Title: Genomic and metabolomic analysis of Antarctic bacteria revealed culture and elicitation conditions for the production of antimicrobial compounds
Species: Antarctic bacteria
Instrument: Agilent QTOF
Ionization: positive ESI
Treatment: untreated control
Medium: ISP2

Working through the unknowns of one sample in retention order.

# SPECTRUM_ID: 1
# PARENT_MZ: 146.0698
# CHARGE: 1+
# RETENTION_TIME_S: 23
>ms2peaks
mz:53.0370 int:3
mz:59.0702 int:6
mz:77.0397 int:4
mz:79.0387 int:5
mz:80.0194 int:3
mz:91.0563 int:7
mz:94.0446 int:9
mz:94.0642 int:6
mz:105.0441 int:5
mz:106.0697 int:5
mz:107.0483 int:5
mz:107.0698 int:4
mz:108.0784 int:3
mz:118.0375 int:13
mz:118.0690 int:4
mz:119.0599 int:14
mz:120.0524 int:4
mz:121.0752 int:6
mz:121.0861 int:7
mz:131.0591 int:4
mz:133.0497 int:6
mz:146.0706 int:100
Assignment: Precursor loses HCN to 119.0599, C2H4 to 118.0375. Fragments with one fitting formula: 79.0387 C2H7O3+. No confident formula. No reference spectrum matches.

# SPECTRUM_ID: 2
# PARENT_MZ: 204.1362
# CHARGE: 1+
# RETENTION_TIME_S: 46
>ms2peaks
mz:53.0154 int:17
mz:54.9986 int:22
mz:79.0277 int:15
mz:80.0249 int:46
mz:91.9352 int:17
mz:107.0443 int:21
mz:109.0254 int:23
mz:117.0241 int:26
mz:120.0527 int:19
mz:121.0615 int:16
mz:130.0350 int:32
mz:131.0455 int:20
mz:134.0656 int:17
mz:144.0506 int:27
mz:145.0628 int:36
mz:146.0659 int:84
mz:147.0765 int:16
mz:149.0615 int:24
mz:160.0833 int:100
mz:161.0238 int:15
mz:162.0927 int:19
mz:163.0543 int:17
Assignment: Precursor loses C3H9N to 145.0628. No confident formula. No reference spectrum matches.

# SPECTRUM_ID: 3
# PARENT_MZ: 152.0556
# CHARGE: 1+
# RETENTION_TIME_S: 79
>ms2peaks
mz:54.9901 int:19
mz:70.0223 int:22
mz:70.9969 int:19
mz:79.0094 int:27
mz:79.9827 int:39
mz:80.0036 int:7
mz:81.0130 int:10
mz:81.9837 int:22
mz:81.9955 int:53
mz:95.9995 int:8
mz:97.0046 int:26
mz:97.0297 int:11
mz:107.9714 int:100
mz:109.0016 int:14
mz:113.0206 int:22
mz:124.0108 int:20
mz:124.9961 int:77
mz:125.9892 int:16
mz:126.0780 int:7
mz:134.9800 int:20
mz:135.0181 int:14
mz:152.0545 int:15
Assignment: Tentative composition C5H6N5O+. This scan alone may not settle the call.

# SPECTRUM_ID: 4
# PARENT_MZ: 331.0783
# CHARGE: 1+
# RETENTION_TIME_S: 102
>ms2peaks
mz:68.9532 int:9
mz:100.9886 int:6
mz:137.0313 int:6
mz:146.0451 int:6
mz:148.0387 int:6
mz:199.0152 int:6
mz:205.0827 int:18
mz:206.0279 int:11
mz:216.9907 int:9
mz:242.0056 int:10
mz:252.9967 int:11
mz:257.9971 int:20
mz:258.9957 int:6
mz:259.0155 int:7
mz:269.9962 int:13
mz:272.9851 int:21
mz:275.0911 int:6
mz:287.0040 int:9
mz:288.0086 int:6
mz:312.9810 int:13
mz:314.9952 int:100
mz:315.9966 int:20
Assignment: Tentative composition C17H15O7+. This scan alone may not settle the call. Much of the strong signal is not assigned to this ion.

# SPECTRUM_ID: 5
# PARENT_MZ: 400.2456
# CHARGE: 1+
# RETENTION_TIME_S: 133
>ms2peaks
mz:55.0528 int:5 C4H7+
mz:85.0658 int:3
mz:109.0627 int:4
mz:127.0752 int:3
mz:128.0760 int:3
mz:134.0593 int:8 C8H8NO+
mz:146.0921 int:3
mz:150.0550 int:100 C8H8NO2+
mz:151.0555 int:6
mz:164.0690 int:4
mz:190.0882 int:3
mz:192.0975 int:4
mz:275.1820 int:3
mz:286.1784 int:6 C18H24NO2+
mz:287.1906 int:3
mz:364.2263 int:58 C24H30NO2+
mz:365.2304 int:19
mz:366.2302 int:4
mz:382.2388 int:86 C24H32NO3+
mz:383.2413 int:29
mz:384.2400 int:9
mz:400.2450 int:8 precursor
Assignment: C24H34NO4+; most likely C24H33NO4 as [M+H]+. No structure assigned. (p = 0.85).
Ranked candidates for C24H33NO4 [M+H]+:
17% CC(=CCCC(C)=CCc1cc(C(=O)O)ccc1N)CCC=C(C)CCC(=O)O (in silico)
83% not listed

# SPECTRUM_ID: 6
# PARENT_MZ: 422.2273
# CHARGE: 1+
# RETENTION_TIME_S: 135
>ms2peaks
mz:91.0777 int:5
mz:95.0824 int:17
mz:109.1012 int:5 C8H13+
mz:113.0560 int:15 C4H10NaO2+
mz:123.1153 int:28
mz:183.0652 int:12 C9H11O4+
mz:193.2046 int:10
mz:197.1124 int:38 C9H18NaO3+
mz:223.0642 int:14
mz:228.2218 int:9
mz:238.1531 int:18
mz:251.1480 int:10
mz:266.9971 int:13
mz:278.2050 int:13
mz:309.1859 int:8 C21H25O2+
mz:339.1541 int:8 C19H24NaO4+
mz:353.3021 int:23
mz:357.1352 int:11
mz:358.1413 int:14
mz:378.2365 int:20 C23H33NNaO2+
mz:404.3915 int:10
mz:422.2263 int:100 precursor
Assignment: C24H33NNaO4+; most likely C24H33NO4 as [M+Na]+. No structure assigned. Another ion of the same compound would help confirm this. (p = 0.82)

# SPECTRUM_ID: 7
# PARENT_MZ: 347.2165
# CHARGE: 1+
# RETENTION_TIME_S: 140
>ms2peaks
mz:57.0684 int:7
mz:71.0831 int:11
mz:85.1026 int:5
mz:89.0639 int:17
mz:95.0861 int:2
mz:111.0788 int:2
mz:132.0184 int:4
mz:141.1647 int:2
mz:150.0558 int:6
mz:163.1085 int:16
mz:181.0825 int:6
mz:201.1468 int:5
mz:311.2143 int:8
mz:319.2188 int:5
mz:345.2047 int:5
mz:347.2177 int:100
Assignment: Fragments with one fitting formula: 141.1647 C10H21+, 95.0861 C7H11+, 57.0684 C4H9+. No confident formula. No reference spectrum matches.

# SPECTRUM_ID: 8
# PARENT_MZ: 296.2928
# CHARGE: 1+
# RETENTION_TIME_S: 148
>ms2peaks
mz:70.0645 int:80 C4H8N+
mz:71.0672 int:10
mz:117.0540 int:7
mz:138.1340 int:6
mz:217.0690 int:4
mz:282.0459 int:3
mz:296.2928 int:100 precursor
Assignment: C19H38NO+; most likely C19H37NO as [M+H]+. No structure assigned. This scan alone may not settle the call. (p = 0.73)

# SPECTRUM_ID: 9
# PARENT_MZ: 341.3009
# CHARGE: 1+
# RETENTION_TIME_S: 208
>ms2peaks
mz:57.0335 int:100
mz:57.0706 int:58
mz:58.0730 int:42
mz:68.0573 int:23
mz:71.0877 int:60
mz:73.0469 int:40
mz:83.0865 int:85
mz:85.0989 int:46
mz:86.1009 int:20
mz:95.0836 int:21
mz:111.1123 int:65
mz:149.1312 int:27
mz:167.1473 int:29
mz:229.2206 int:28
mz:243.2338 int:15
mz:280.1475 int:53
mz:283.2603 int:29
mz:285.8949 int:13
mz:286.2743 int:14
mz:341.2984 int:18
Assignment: The ion is C21H41O3+. This scan alone may not settle the call. Much of the strong signal is not assigned to this ion.

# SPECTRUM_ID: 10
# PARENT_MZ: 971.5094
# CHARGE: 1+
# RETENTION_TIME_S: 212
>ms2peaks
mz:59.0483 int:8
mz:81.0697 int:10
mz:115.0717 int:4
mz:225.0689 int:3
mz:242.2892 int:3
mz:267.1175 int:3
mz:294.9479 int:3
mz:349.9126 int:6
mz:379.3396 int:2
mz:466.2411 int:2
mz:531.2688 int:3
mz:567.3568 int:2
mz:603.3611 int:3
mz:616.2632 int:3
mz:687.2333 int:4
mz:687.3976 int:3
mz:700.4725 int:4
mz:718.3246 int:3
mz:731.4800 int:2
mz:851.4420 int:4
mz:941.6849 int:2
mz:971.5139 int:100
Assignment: Fragments with one fitting formula: 81.0697 C6H9+, 59.0483 C3H7O+. No confident formula. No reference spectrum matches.

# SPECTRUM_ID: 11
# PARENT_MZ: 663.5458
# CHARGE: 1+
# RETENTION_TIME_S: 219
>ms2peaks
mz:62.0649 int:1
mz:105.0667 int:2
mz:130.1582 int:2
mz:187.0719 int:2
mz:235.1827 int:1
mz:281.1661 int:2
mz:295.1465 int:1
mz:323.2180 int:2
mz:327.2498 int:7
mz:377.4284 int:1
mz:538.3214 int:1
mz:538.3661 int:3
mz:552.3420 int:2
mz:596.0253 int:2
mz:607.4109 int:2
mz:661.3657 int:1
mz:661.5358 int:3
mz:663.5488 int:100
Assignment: Tentative composition C39H74NaO6+. What was isolated is the M+2 isotope of that ion.
